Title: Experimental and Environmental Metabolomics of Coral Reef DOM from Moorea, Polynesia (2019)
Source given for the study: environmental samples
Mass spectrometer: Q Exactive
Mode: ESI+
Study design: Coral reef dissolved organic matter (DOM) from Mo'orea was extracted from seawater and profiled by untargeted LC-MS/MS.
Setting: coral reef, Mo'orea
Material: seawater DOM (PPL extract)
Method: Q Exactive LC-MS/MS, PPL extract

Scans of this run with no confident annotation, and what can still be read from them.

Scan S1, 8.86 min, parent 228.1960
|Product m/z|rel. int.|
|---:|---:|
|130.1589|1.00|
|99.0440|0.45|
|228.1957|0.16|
C13H26NO2+; most likely C13H25NO2 as [M+H]+. No structure assigned.
Fragment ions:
- 99.0440: C5H7O2+
- 130.1589: C8H20N+ (loss of C5H6O2)
- 228.1957: C13H26NO2+ precursor
Candidates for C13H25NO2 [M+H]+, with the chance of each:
- N-octyl-4-oxopentanamide, CCCCCCCCNC(=O)CCC(C)=O 0.35
- something else 0.65

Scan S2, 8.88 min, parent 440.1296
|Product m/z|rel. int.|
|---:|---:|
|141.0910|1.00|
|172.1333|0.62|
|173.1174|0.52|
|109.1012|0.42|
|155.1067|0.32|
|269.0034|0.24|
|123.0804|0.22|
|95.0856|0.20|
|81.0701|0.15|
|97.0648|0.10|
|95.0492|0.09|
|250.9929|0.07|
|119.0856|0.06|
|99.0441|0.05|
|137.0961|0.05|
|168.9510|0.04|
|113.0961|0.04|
Low-mass fragments fit 173.1174 C9H17O3+, 172.1333 C9H18NO2+, 155.1067 C9H15O2+, 141.0910 C8H13O2+, 119.0856 C9H11+, 109.1012 C8H13+, 97.0648 C6H9O+, 95.0856 C7H11+, 95.0492 C6H7O+, 81.0701 C6H9+. Ranked ion formulas (unconfirmed): C18H22N3O10+ (score 0.42, explains 97%); C27H19FNO4+ (score 0.17, explains 94%).

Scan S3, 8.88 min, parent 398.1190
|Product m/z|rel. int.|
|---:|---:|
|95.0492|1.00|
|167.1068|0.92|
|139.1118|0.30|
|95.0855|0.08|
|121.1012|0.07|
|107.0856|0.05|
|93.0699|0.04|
Low-mass fragments fit 139.1118 C9H15O+, 107.0856 C8H11+, 95.0855 C7H11+, 95.0492 C6H7O+. Ranked ion formulas (unconfirmed): C16H20N3O9+ (score 0.38, explains 94%); C25H17FNO3+ (score 0.38, explains 94%).

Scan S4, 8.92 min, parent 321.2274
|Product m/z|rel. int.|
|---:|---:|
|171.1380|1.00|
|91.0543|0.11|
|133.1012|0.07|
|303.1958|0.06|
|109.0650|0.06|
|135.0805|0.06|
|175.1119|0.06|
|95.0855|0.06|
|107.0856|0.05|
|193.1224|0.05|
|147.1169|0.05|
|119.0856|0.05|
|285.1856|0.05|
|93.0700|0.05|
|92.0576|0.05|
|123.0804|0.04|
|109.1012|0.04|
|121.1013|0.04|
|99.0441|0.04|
C16H33O6+; most likely C16H32O6 as [M+H]+. No structure assigned.
Fragment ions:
- 91.0543: C7H7+
- 93.0700: C7H9+
- 95.0855: C7H11+
- 99.0441: C5H7O2+
- 107.0856: C8H11+
- 109.0650: C7H9O+
- 109.1012: C8H13+
- 119.0856: C9H11+
- 133.1012: C10H13+
- 135.0805: C9H11O+
- 147.1169: C11H15+
- 171.1380: C10H19O2+
- 175.1119: C12H15O+
Candidates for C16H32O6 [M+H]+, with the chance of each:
- 2-[2-[2-(2-hydroxyethoxy)ethoxy]ethoxy]ethyl octanoate, CCCCCCCC(=O)OCCOCCOCCOCCO 0.29
- CCCCC(CC)C(=O)OCCOCCOCCOCCO 0.20
- something else 0.51

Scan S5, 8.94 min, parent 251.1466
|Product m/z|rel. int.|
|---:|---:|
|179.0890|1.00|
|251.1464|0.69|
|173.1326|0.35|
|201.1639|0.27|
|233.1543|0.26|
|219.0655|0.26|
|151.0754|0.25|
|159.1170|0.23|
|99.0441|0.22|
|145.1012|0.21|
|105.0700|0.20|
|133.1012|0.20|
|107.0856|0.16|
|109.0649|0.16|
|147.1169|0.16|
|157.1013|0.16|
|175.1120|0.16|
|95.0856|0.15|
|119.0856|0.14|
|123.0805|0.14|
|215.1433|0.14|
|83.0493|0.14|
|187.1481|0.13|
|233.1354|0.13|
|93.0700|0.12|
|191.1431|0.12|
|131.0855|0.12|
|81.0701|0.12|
Ion formula probably C15H23OS+. This ion alone may not settle the call.
Fragment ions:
- 81.0701: C6H9+
- 83.0493: C5H7O+
- 93.0700: C7H9+
- 95.0856: C7H11+
- 105.0700: C8H9+
- 107.0856: C8H11+
- 109.0649: C7H9O+
- 119.0856: C9H11+
- 131.0855: C10H11+
- 133.1012: C10H13+
- 145.1012: C11H13+
- 147.1169: C11H15+
- 157.1013: C12H13+ (loss of C3H10OS)
- 159.1170: C12H15+ (loss of C3H8OS)
- 173.1326: C13H17+ (loss of C2H6OS)
- 175.1120: C12H15O+ (loss of C3H8S)
- 179.0890: C11H15S+ (loss of C4H8O)
- 187.1481: C14H19+ (loss of CH4OS)
- 191.1431: C13H19O+ (loss of C2H4S)
- 201.1639: C15H21+ (loss of H2OS)
- 215.1433: C15H19O+ (loss of H4S)
- 233.1354: C15H21S+ (loss of H2O)
- 251.1464: C15H23OS+ precursor

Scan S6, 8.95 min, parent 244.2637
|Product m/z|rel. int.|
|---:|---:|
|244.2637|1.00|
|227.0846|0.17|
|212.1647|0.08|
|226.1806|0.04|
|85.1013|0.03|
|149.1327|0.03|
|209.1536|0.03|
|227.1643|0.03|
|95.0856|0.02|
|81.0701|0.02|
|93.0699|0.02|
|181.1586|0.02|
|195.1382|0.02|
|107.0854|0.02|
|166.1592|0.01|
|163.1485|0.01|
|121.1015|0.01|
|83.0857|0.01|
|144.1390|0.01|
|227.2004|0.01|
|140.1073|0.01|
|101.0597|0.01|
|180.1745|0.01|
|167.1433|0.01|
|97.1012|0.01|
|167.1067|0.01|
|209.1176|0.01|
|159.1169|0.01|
Ion formula probably C15H34NO+. This spectrum alone may not be enough to confirm it.

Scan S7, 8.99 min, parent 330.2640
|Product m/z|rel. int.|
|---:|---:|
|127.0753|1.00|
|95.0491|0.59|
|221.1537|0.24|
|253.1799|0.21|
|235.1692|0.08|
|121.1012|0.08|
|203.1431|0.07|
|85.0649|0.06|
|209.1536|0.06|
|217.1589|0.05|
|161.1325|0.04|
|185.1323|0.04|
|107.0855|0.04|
C18H36NO4+; most likely C18H32O4 as [M+NH4]+. No structure assigned.
Fragment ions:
- 85.0649: C5H9O+
- 95.0491: C6H7O+
- 107.0855: C8H11+
- 127.0753: C7H11O2+
- 161.1325: C12H17+
- 217.1589: C15H21O+
- 235.1692: C15H23O2+ (loss of C3H13NO2)
- 253.1799: C15H25O3+ (loss of C3H11NO)

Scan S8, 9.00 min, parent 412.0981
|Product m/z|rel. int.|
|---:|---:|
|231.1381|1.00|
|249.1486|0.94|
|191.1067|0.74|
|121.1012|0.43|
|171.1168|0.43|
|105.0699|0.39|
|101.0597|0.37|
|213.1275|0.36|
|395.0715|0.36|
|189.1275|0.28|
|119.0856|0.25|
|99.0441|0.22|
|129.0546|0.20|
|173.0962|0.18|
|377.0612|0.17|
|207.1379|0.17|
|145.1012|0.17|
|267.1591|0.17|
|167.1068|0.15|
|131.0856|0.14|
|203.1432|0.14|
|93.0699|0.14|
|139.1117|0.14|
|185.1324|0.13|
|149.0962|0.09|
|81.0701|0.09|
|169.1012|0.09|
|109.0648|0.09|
Mass differences fit NH3 to 395.0715, H2O + NH3 to 377.0612. Low-mass fragments fit 171.1168 C13H15+, 169.1012 C13H13+, 167.1068 C10H15O2+, 149.0962 C10H13O+, 145.1012 C11H13+, 139.1117 C9H15O+, 131.0856 C10H11+, 129.0546 C6H9O3+, 119.0856 C9H11+, 109.0648 C7H9O+, 105.0699 C8H9+, 101.0597 C5H9O2+, 99.0441 C5H7O2+, 93.0699 C7H9+, 81.0701 C6H9+. Ranked ion formulas (unconfirmed): C19H23ClNO5S+ (score 0.32, explains 100%).

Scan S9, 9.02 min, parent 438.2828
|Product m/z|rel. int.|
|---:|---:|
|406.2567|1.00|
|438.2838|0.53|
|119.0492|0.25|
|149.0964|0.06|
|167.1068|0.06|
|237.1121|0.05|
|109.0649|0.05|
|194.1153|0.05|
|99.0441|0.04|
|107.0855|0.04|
Ion formula probably C22H41NNaO6+. This ion alone may not settle the call.
Fragment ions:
- 99.0441: C5H7O2+
- 107.0855: C8H11+
- 109.0649: C7H9O+
- 119.0492: C8H7O+
- 149.0964: C10H13O+
- 167.1068: C10H15O2+
- 194.1153: C9H17NNaO2+
- 237.1121: C13H17O4+
- 406.2567: C21H37NNaO5+ (loss of CH4O)
- 438.2838: C22H41NNaO6+ precursor

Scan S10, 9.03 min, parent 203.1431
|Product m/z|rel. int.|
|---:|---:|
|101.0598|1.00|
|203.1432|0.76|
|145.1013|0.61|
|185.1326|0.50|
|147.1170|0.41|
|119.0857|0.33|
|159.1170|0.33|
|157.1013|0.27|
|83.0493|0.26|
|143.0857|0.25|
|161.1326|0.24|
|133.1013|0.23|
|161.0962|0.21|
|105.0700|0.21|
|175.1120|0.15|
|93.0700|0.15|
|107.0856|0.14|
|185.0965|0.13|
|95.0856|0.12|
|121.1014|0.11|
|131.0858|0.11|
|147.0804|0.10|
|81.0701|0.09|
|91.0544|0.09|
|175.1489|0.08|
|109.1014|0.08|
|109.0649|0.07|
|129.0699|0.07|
Composition C14H19O+; not identified further.
Fragment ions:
- 81.0701: C6H9+
- 83.0493: C5H7O+
- 91.0544: C7H7+
- 93.0700: C7H9+
- 95.0856: C7H11+
- 105.0700: C8H9+ (loss of C6H10O)
- 107.0856: C8H11+ (loss of C6H8O)
- 109.0649: C7H9O+ (loss of C7H10)
- 109.1014: C8H13+ (loss of C6H6O)
- 119.0857: C9H11+ (loss of C5H8O)
- 129.0699: C10H9+ (loss of C4H10O)
- 131.0858: C10H11+ (loss of C4H8O)
- 133.1013: C10H13+ (loss of C4H6O)
- 143.0857: C11H11+ (loss of C3H8O)
- 145.1013: C11H13+ (loss of C3H6O)
- 147.0804: C10H11O+ (loss of C4H8)
- 147.1170: C11H15+ (loss of C3H4O)
- 157.1013: C12H13+ (loss of C2H6O)
- 159.1170: C12H15+ (loss of C2H4O)
- 161.0962: C11H13O+ (loss of C3H6)
- 161.1326: C12H17+ (loss of C2H2O)
- 175.1120: C12H15O+ (loss of C2H4)
- 175.1489: C13H19+ (loss of CO)
- 185.1326: C14H17+ (loss of H2O)
- 203.1432: C14H19O+ precursor

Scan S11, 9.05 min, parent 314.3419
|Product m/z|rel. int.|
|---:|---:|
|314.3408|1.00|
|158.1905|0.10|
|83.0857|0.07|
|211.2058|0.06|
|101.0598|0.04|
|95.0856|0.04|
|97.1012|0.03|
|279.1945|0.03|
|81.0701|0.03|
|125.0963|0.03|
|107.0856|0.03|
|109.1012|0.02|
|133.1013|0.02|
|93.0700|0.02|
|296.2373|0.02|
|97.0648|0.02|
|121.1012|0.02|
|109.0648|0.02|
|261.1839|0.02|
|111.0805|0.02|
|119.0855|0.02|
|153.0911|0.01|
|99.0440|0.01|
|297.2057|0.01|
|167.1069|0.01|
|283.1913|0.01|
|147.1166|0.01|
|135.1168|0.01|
Ion formula probably C20H44NO+. This scan alone may not settle the call.

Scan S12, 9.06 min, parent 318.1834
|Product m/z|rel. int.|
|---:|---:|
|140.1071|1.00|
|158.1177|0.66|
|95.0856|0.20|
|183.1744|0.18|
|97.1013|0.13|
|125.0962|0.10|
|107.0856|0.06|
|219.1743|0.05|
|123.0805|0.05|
Low-mass fragments fit 158.1177 C8H16NO2+, 140.1071 C8H14NO+, 125.0962 C8H13O+, 107.0856 C8H11+, 97.1013 C7H13+, 95.0856 C7H11+. Ranked ion formulas (unconfirmed): C16H29ClNO3+ (score 0.14, explains 100%).

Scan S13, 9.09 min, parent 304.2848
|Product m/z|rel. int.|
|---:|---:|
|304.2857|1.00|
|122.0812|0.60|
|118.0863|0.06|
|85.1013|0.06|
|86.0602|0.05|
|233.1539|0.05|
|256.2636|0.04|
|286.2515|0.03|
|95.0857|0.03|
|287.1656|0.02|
C17H38NO3+; most likely C17H37NO3 as [M+H]+. No structure assigned.
Fragment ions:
- 85.1013: C6H13+
- 86.0602: C4H8NO+
- 95.0857: C7H11+
- 118.0863: C5H12NO2+
- 122.0812: C4H12NO3+
- 256.2636: C16H34NO+ (loss of CH4O2)
- 304.2857: C17H38NO3+ precursor
Candidates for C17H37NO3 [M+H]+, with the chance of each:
- N,N-bis(2-hydroxyethyl)tridecan-1-amine oxide, CCCCCCCCCCCCC[N+]([O-])(CCO)CCO 0.46
- something else 0.54

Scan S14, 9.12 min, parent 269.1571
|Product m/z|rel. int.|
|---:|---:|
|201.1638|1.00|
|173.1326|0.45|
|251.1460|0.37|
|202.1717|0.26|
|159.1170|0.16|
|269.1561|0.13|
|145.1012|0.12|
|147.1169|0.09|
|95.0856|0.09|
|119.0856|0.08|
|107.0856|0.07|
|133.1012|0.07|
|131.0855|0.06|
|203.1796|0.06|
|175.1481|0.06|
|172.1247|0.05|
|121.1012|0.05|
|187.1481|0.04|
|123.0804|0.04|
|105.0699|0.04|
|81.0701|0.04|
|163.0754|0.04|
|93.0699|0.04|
Ion formula probably C15H25O2S+.
Fragment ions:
- 81.0701: C6H9+
- 93.0699: C7H9+
- 95.0856: C7H11+
- 105.0699: C8H9+
- 107.0856: C8H11+
- 119.0856: C9H11+
- 131.0855: C10H11+
- 133.1012: C10H13+
- 145.1012: C11H13+
- 147.1169: C11H15+
- 159.1170: C12H15+
- 163.0754: C10H11O2+
- 173.1326: C13H17+ (loss of C2H8O2S)
- 175.1481: C13H19+ (loss of C2H6O2S)
- 187.1481: C14H19+ (loss of CH6O2S)
- 201.1638: C15H21+ (loss of H4O2S)
- 202.1717: C15H22+•
- 203.1796: C15H23+ (loss of H2O2S)
- 251.1460: C15H23OS+ (loss of H2O)
- 269.1561: C15H25O2S+ precursor

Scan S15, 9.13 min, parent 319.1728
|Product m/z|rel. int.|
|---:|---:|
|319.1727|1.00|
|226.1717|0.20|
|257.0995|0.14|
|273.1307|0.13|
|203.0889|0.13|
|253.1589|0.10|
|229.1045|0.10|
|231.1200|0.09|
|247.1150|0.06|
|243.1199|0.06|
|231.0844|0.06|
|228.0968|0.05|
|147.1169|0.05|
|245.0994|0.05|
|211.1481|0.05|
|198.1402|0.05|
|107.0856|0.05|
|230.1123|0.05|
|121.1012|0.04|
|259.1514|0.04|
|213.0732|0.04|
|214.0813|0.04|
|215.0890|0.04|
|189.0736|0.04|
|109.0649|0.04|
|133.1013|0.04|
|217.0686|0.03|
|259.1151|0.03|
Ion formula probably C11H23N6O5+. This spectrum alone may not be enough to confirm it.
Fragment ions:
- 109.0649: C7H9O+
- 214.0813: C6H10N6O3+•
- 215.0890: C6H11N6O3+
- 228.0968: C7H12N6O3+•
- 229.1045: C7H13N6O3+ (loss of C4H10O2)
- 230.1123: C7H14N6O3+•
- 231.0844: C6H11N6O4+ (loss of C5H12O)
- 231.1200: C7H15N6O3+ (loss of C4H8O2)
- 243.1199: C8H15N6O3+ (loss of C3H8O2)
- 245.0994: C7H13N6O4+ (loss of C4H10O)
- 247.1150: C7H15N6O4+ (loss of C4H8O)
- 257.0995: C8H13N6O4+ (loss of C3H10O)
- 259.1151: C8H15N6O4+ (loss of C3H8O)
- 259.1514: C9H19N6O3+ (loss of C2H4O2)
- 273.1307: C9H17N6O4+ (loss of C2H6O)
- 319.1727: C11H23N6O5+ precursor
Candidates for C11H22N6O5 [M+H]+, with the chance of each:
- COCN(CO)c1nc(NCO)nc(N(COC)COC)n1 0.16
- COCNc1nc(N(CO)COC)nc(N(CO)COC)n1 0.13
- something else 0.71

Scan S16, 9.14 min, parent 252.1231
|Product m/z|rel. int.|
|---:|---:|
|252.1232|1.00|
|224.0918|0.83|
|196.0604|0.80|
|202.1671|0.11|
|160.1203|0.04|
[M+H]+ of C13H17NO4, probably CCOC(=O)c1cc(C(=O)OCC)c(C)nc1C.
Fragment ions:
- 196.0604: C9H10NO4+ (loss of C4H8)
- 224.0918: C11H14NO4+ (loss of C2H4)
- 252.1232: C13H18NO4+ precursor
Candidates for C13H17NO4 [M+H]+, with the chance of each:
- CCOC(=O)c1cc(C(=O)OCC)c(C)nc1C 0.73
- diethyl 2-ethylpyridine-3,5-dicarboxylate, CCOC(=O)c1cnc(CC)c(C(=O)OCC)c1 0.08
- something else 0.19

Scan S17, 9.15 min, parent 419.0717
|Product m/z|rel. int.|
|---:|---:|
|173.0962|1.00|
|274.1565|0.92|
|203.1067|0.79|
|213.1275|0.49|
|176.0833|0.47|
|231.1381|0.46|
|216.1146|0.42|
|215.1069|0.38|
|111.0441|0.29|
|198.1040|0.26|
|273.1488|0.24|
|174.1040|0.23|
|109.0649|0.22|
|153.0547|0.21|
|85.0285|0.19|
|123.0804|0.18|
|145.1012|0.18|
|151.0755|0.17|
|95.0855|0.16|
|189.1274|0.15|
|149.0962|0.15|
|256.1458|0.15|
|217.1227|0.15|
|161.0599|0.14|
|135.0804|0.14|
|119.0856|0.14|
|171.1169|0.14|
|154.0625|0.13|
Low-mass fragments fit 171.1169 C13H15+, 153.0547 C8H9O3+, 151.0755 C9H11O2+, 149.0962 C10H13O+, 145.1012 C11H13+, 135.0804 C9H11O+, 119.0856 C9H11+, 111.0441 C6H7O2+, 109.0649 C7H9O+, 95.0855 C7H11+, 85.0285 C4H5O2+.

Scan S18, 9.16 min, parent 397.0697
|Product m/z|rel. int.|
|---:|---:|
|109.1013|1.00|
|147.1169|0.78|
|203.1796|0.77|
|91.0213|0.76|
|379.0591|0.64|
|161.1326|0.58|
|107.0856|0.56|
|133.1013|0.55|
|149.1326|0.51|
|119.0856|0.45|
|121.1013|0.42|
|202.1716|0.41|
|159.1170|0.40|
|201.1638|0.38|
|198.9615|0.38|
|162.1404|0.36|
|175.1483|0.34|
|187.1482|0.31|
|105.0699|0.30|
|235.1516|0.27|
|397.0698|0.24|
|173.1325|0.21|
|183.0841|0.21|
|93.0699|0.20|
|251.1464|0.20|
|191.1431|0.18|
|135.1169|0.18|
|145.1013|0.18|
Mass differences fit H2O to 379.0591. Low-mass fragments fit 173.1325 C13H17+, 161.1326 C12H17+, 159.1170 C12H15+, 149.1326 C11H17+, 147.1169 C11H15+, 145.1013 C11H13+, 135.1169 C10H15+, 133.1013 C10H13+, 119.0856 C9H11+, 109.1013 C8H13+, 107.0856 C8H11+, 105.0699 C8H9+, 93.0699 C7H9+.

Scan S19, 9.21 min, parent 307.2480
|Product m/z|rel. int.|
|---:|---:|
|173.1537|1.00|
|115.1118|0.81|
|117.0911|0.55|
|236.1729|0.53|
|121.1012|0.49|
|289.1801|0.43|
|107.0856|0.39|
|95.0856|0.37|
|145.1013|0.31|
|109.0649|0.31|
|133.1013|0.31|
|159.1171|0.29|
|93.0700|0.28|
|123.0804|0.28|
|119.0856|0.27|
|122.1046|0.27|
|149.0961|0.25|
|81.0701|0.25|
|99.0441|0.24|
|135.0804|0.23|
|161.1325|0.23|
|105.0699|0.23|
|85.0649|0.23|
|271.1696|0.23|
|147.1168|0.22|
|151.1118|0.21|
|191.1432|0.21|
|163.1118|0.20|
C16H35O5+; most likely C16H34O5 as [M+H]+. No structure assigned.
Fragment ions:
- 81.0701: C6H9+
- 85.0649: C5H9O+
- 93.0700: C7H9+
- 95.0856: C7H11+
- 99.0441: C5H7O2+
- 105.0699: C8H9+
- 107.0856: C8H11+
- 109.0649: C7H9O+
- 115.1118: C7H15O+
- 117.0911: C6H13O2+
- 119.0856: C9H11+
- 133.1013: C10H13+
- 135.0804: C9H11O+
- 145.1013: C11H13+
- 147.1168: C11H15+
- 149.0961: C10H13O+
- 151.1118: C10H15O+
- 159.1171: C12H15+
- 161.1325: C12H17+
- 163.1118: C11H15O+
- 173.1537: C10H21O2+
- 191.1432: C13H19O+
Candidates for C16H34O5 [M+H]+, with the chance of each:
- CCCCOCC(C)OCC(C)OCC(C)OCC(C)O 0.10
- 2-[2-[2-(2-butoxypropoxy)propoxy]propoxy]propan-1-ol, CCCCOC(C)COC(C)COC(C)COC(C)CO 0.04
- something else 0.86
